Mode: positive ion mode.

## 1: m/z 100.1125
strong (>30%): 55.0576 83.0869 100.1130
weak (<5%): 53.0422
The ion is C6H14N+. Retention time: 442 s.

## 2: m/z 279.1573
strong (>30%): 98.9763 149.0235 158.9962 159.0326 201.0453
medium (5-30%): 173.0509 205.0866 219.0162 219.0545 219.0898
Likely calcium adduct ion: CaC10H27N2O4+. (p = 0.73). Retention time: 443 s.

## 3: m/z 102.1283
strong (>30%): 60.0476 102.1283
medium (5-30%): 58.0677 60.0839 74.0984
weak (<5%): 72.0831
Tentative composition C6H16N+. Retention time: 447 s.

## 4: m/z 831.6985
strong (>30%): 773.6521 [C44H90N2O6P+] 831.6930 [precursor]
medium (5-30%): 184.0732 [C5H15NO4P+]
Likely the lipid SM 42:1;O3 (C47H95N2O7P, [M+H]+). A better scan would help confirm this. (p = 0.75). Retention time: 449 s.

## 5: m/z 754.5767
strong (>30%): 754.5737 [precursor]
medium (5-30%): 363.2892 [C23H39O3+] 392.2925 613.5552 [C41H73O3+]
weak (<5%): 271.2428 294.3129 307.3008 [C21H39O+] 362.2758 486.2985 [C25H45NO6P+] 736.5605
A weak lead: PE O-38:4, C43H80NO7P, [M+H]+. (p = 0.60). Retention time: 450 s.

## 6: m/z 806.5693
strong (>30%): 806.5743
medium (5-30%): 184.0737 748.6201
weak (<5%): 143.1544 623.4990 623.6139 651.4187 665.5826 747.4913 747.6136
Tentative composition C46H81NO8P+. A better scan would help confirm this. Retention time: 451 s.

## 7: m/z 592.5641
strong (>30%): 262.2516 [C18H32N+] 574.5539 [C38H72NO2+]
medium (5-30%): 236.2449 250.2520 [C17H32N+] 280.2621 [C18H34NO+] 556.5475 [C38H70NO+] 592.5591
weak (<5%): 254.2489 264.2645 544.5161
A weak lead: Cer 38:2;O2, C38H73NO3, [M+H]+. (p = 0.59). Retention time: 453 s.

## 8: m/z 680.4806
strong (>30%): 607.3914 [C38H56O4P+] 663.4523 [C42H64O4P+]
medium (5-30%): 495.2665 [C30H40O4P+] 551.3287 [C34H48O4P+] 680.4804 [precursor]
weak (<5%): 439.2043 [C26H32O4P+]
Likely Tris(2,4-di-tert-butylphenyl)phosphate, CC(C)(C)c1ccc(OP(=O)(Oc2ccc(C(C)(C)C)cc2C(C)(C)C)Oc2ccc(C(C)(C)C)cc2C(C)(C)C)c(C(C)(C)C)c1 (C42H63O4P, [M+NH4]+). (p = 0.73). Retention time: 454 s.
Structure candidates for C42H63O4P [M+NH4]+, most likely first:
- 0.73 Tris(2,4-di-tert-butylphenyl)phosphate, CC(C)(C)c1ccc(OP(=O)(Oc2ccc(C(C)(C)C)cc2C(C)(C)C)Oc2ccc(C(C)(C)C)cc2C(C)(C)C)c(C(C)(C)C)c1
- 0.04 tris(3,5-ditert-butylphenyl) phosphate, CC(C)(C)c1cc(OP(=O)(Oc2cc(C(C)(C)C)cc(C(C)(C)C)c2)Oc2cc(C(C)(C)C)cc(C(C)(C)C)c2)cc(C(C)(C)C)c1
- 0.23 something else

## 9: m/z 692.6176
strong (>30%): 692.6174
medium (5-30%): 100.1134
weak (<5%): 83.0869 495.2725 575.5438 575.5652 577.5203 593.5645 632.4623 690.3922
Tentative composition C43H82NO5+. A better scan would help confirm this. Retention time: 454 s.

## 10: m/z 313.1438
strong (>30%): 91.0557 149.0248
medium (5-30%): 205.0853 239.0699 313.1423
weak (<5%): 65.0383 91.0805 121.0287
The ion is C19H21O4+. A better scan would help confirm this. Retention time: 455 s.

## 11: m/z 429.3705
strong (>30%): 429.3743 [precursor]
medium (5-30%): 100.1112 165.0905 [C10H13O2+]
weak (<5%): 89.1161 137.1005 149.0970 [C10H13O+] 163.1083 175.1162 233.1529 [C15H21O2+] 383.3364
The ion is C29H49O2+. A better scan would help confirm this. (p = 0.96). Retention time: 457 s.

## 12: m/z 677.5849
strong (>30%): 579.5366 [C37H71O4+] 677.5820 [precursor]
medium (5-30%): 59.0640
weak (<5%): 617.1860
Tentative composition C41H77N2O5+. Another ion of the same compound would help confirm this. (p = 0.85). Retention time: 458 s.

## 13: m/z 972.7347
strong (>30%): 630.6224 [C42H80NO2+] 954.7268 [C54H100NO12+] 972.7324 [precursor]
medium (5-30%): 262.2532 [C18H32N+] 264.2709 612.6094 [C42H78NO+] 627.5358 648.6323 [C42H82NO3+] 912.6572 [C51H92O13+•]
weak (<5%): 792.6472 [C51H86NO5+]
A weak lead: Hex2Cer 42:2;O2, C54H101NO13, [M+H]+. (p = 0.57). Retention time: 459 s.

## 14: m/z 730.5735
strong (>30%): 339.2908 [C21H39O3+] 730.5745 [precursor]
medium (5-30%): 392.2944 589.5552 [C39H73O3+]
weak (<5%): 184.0727 294.3153 307.3000 [C21H39O+] 448.3196 462.2981 [C23H45NO6P+] 712.5811
A weak lead: PE O-36:2, C41H80NO7P, [M+H]+. (p = 0.55). Retention time: 460 s.

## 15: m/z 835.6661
strong (>30%): 835.6667 [precursor]
medium (5-30%): 652.6008 776.5934 [C44H84NNaO6P+]
[M+Na]+ of SM 42:2;O2, C47H93N2O6P. (p = 0.95). Retention time: 461 s.

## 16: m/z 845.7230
strong (>30%): 787.6694 [C46H91O9+]
medium (5-30%): 184.0739 [C9H12O4+•] 845.7201 [precursor]
Tentative composition C48H97N2O9+. Another ion of the same compound would help confirm this. (p = 0.59). Retention time: 462 s.

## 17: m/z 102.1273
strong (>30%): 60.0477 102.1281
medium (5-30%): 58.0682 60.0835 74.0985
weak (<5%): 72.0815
Tentative composition C6H16N+. Much of the strong signal is not assigned to this ion. Retention time: 468 s.

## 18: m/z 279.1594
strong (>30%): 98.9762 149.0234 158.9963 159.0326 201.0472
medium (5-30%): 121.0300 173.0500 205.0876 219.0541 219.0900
Likely calcium adduct ion: CaC10H27N2O4+. (p = 0.73). Retention time: 468 s.

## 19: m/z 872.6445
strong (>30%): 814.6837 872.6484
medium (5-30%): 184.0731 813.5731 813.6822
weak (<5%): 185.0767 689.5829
The ion is C50H92NNaO7P+. Retention time: 469 s.

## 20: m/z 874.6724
strong (>30%): 874.6658 [precursor]
medium (5-30%): 184.0729 [C5H15NO4P+] 816.6495
weak (<5%): 815.5788
Tentative composition C52H93NO7P+. (p = 0.59). Retention time: 470 s.

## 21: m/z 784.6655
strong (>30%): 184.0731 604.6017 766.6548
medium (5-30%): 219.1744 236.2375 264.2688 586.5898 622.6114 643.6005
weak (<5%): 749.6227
Neutral losses: H2O to 766.6548, C6H12O6 to 604.6017. Retention time: 474 s.

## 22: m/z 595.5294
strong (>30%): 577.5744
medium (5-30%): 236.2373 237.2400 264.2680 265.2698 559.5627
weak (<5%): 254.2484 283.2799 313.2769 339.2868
Tentative composition C37H71O5+. Much of the strong signal is not assigned to this ion. Retention time: 476 s.

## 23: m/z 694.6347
strong (>30%): 579.5340 [C37H71O4+]
medium (5-30%): 100.1129 [C6H14N+] 577.5722 [C42H73+] 694.6314 [precursor]
weak (<5%): 236.2377 407.2557 576.5687 595.5833 [C42H75O+]
Tentative composition C43H84NO5+. (p = 0.70). Retention time: 477 s.

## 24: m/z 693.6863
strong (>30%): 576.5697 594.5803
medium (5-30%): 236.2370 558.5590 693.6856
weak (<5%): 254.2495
Tentative formulas, best first: C44H89N2O3+ (75% of fragment height). If right, neutral C44H88N2O3, [M+H]+. If C44H89N2O3+: assigned ions: 594.5803 C38H76NO3+, 576.5697 C38H74NO2+, 236.2370 C16H30N+. Retention time: 479 s.

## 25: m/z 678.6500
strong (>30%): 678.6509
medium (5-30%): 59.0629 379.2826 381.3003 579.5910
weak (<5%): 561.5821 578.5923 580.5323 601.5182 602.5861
Likely inorganic or metal-containing ion. A better scan would help confirm this. (p = 0.78). Retention time: 481 s.

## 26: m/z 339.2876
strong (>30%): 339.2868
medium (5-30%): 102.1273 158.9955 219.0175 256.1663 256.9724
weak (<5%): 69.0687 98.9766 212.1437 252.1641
Low-mass fragments fit 102.1273 C6H16N+. Retention time: 483 s.

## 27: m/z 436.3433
strong (>30%): 149.0231 [C8H5O3+] 391.2888 436.3410 [precursor]
medium (5-30%): 167.0345 [C8H7O4+] 279.1587 [C16H23O4+] 309.2253 353.1740 419.3139 [C26H43O4+]
weak (<5%): 88.1174 353.2071
Likely formula C26H42O4 ([M+NH4]+, ion C26H46NO4+). A better scan would help confirm this. (p = 0.84). Retention time: 483 s.

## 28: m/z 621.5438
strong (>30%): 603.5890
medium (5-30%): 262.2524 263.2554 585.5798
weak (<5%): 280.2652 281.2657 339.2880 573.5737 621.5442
Tentative composition C39H73O5+. Much of the strong signal is not assigned to this ion. Retention time: 483 s.

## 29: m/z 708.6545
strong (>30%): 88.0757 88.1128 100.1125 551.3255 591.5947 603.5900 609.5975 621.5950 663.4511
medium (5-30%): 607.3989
Low-mass fragments fit 100.1125 C6H14N+, 88.1128 C5H14N+, 88.0757 C4H10NO+. Retention time: 485 s.

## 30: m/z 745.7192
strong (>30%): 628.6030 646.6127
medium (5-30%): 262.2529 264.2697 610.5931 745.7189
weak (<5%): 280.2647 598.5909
Tentative formulas, best first: C48H93N2O3+ (90% of fragment height). If right, neutral C48H92N2O3, [M+H]+. If C48H93N2O3+: fragment formulas: 646.6127 C42H80NO3+, 628.6030 C42H78NO2+, 264.2697 C18H34N+, 262.2529 C18H32N+. Retention time: 485 s.

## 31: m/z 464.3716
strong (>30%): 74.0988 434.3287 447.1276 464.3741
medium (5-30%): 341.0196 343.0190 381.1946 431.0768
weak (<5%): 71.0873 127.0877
Tentative composition C28H50NO4+. A better scan would help confirm this. Retention time: 486 s.

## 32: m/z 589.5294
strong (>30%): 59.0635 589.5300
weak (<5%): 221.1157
The ion is C37H69N2O3+. Another ion of the same compound would help confirm this. Retention time: 486 s.

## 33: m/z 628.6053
strong (>30%): 628.6013 [precursor]
medium (5-30%): 262.2525 [C18H32N+] 264.2692 [C18H34N+] 610.6003
weak (<5%): 280.2620 [C18H34NO+] 282.2761 328.2936 329.2925 593.5445 598.5995
The ion is C42H78NO2+. A better scan would help confirm this. (p = 0.90). Retention time: 486 s.

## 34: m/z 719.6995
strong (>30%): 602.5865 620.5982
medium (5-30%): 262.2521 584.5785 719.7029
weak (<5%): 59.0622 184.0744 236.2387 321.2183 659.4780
Tentative formulas, best first: C46H91N2O3+ (69% of fragment height). Retention time: 487 s.

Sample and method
Organism: Homo sapiens
Clinical group: scleroderma, low risk of PAH
Material: plasma
Treatment: peak exercise
Method: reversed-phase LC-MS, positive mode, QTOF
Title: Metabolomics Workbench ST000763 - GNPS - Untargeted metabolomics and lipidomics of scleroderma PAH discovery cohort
